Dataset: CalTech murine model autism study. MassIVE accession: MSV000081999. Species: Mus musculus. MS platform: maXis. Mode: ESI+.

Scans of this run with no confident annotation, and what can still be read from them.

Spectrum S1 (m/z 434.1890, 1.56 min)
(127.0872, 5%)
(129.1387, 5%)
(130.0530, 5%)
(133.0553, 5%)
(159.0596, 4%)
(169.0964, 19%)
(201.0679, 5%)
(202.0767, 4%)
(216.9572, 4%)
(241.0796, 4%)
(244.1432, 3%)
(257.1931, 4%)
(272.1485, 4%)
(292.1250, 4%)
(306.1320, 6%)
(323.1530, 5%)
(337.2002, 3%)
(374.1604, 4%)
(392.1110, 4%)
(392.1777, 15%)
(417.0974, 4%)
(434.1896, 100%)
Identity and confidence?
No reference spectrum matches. Formula: undetermined. Precursor loses C2H2O to 392.1777. By mass alone: 129.1387 C7H17N2+.

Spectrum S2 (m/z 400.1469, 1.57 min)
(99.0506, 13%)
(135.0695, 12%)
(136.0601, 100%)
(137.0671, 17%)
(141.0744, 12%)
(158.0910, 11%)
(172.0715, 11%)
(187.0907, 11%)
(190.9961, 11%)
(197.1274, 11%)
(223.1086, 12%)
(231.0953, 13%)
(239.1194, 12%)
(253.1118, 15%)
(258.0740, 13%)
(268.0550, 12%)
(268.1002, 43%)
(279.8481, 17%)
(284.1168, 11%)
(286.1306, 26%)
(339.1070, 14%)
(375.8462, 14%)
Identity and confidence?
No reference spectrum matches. Formula: undetermined. By mass alone: 172.0715 C6H10N3O3+.

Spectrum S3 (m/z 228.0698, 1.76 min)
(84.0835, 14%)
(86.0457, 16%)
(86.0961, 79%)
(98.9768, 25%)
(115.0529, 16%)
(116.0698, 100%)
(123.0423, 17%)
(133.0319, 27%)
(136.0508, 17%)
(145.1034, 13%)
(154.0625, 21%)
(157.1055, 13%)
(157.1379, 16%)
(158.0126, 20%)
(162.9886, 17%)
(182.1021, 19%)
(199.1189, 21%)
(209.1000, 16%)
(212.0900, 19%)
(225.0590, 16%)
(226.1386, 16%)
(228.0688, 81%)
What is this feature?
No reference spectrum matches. Formula: undetermined. By mass alone: 86.0961 C5H12N+. Often a marker: 86.0961 (leucine or isoleucine immonium); isomers are possible.

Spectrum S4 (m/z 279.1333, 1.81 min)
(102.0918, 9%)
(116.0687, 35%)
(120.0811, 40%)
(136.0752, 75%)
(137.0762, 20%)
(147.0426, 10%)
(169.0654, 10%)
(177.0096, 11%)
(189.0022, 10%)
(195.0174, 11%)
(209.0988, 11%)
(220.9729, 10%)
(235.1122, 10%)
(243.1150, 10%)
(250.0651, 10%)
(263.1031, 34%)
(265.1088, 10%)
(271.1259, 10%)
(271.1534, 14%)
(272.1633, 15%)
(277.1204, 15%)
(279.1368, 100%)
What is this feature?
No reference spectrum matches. Formula: undetermined. By mass alone: 136.0752 C8H10NO+, 120.0811 C8H10N+. Often a marker: 136.0752 (tyrosine immonium), 120.0811 (phenylalanine immonium); isomers are possible.

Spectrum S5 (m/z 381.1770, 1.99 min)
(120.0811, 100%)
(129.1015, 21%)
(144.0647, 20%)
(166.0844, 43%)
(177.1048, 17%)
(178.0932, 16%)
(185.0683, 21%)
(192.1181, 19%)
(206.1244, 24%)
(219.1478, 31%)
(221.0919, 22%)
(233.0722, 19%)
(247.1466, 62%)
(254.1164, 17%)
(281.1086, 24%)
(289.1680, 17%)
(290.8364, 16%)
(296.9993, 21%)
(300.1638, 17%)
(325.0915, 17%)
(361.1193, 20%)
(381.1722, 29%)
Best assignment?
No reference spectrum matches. Formula: undetermined. By mass alone: 120.0811 C8H10N+. Often a marker: 120.0811 (phenylalanine immonium); isomers are possible.

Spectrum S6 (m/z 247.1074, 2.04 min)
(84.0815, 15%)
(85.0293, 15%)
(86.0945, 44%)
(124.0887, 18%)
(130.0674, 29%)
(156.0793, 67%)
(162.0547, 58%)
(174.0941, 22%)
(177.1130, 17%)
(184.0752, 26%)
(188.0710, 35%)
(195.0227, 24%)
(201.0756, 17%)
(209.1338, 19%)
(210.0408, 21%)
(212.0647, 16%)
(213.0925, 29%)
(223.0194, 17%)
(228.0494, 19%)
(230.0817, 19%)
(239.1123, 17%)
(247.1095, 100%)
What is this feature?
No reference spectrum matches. Formula: undetermined. Precursor loses NH3 to 230.0817.

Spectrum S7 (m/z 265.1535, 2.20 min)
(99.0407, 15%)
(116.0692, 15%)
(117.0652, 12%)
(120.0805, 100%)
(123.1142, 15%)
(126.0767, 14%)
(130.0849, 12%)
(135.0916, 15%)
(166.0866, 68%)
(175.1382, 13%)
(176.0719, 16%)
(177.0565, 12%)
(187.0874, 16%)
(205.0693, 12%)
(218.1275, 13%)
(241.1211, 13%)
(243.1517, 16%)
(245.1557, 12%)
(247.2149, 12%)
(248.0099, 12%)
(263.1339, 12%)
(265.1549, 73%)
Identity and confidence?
The ion is C14H21N2O3+. This scan alone may not settle the call.

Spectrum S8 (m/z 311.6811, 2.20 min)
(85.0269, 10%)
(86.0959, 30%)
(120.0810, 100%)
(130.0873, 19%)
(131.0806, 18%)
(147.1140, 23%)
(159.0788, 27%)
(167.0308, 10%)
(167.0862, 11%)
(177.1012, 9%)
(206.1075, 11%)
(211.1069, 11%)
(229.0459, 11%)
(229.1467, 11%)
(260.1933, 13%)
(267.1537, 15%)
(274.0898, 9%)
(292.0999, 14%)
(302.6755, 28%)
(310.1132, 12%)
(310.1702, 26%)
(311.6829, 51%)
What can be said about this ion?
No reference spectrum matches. Formula: undetermined. By mass alone: 86.0959 C5H12N+. Often a marker: 86.0959 (leucine or isoleucine immonium); isomers are possible.

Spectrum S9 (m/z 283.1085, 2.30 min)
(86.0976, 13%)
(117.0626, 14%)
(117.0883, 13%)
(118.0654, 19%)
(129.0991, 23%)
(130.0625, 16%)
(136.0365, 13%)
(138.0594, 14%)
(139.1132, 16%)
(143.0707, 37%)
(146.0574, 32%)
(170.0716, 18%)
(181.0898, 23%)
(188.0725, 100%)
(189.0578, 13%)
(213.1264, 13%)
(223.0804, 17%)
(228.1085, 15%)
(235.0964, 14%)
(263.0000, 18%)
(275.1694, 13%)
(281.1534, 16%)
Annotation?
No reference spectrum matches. Formula: undetermined. By mass alone: 118.0654 C8H8N+.

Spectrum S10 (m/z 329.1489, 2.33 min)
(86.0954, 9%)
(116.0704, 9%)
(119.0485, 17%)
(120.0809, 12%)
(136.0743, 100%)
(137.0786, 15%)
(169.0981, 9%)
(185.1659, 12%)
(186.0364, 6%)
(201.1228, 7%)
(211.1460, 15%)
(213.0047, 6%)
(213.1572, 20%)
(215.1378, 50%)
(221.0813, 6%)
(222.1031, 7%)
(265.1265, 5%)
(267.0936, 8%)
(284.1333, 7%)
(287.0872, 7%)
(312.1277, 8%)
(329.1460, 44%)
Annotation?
Best ion formula, uncertain: C18H21N2O4+.

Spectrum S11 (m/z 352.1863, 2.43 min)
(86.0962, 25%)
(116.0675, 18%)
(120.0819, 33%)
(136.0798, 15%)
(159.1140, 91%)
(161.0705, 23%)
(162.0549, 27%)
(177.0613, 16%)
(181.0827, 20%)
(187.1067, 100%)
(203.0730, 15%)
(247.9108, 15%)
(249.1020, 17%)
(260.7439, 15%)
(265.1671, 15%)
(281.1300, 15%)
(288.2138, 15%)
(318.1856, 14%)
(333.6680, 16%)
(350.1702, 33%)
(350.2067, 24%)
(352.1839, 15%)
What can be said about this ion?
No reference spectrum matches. Formula: undetermined. By mass alone: 86.0962 C5H12N+. Often a marker: 86.0962 (leucine or isoleucine immonium); isomers are possible.

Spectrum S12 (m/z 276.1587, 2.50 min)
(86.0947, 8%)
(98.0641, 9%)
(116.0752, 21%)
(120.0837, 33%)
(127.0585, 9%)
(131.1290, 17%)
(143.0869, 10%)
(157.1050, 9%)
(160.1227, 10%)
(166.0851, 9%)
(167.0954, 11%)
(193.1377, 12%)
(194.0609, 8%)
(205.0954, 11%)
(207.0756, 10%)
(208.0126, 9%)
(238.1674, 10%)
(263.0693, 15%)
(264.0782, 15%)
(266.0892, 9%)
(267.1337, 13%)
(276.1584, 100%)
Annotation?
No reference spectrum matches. Formula: undetermined. By mass alone: 131.1290 C5H15N4+.

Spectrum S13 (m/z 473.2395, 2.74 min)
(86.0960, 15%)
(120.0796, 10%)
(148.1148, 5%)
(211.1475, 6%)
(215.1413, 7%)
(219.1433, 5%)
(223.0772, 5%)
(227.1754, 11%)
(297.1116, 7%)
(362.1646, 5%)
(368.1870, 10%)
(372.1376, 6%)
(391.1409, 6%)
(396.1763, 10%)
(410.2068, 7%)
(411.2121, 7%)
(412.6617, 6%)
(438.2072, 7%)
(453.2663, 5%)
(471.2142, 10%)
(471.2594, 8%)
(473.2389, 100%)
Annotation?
Best ion formula, uncertain: C24H33N4O6+. This spectrum alone may not be enough to confirm it.

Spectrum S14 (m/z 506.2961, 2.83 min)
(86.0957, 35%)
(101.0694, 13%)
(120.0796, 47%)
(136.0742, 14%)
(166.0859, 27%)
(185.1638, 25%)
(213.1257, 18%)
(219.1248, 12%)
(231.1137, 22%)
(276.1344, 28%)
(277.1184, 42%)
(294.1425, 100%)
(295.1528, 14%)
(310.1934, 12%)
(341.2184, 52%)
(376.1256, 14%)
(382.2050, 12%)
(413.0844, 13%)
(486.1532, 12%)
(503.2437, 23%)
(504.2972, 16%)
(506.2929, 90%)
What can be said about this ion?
Best ion formula, uncertain: C24H44NO10+. This spectrum alone may not be enough to confirm it.

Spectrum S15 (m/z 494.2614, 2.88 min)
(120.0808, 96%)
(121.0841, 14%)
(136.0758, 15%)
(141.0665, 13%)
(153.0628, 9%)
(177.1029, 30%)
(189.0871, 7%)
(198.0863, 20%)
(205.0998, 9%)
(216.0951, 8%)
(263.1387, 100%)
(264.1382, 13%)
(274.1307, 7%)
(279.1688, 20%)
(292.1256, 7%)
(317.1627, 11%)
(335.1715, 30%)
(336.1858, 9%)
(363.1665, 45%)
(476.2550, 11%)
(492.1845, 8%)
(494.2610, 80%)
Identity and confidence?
Ion C23H36N5O7+, likely [M+H]+ of C23H35N5O7; structure open.
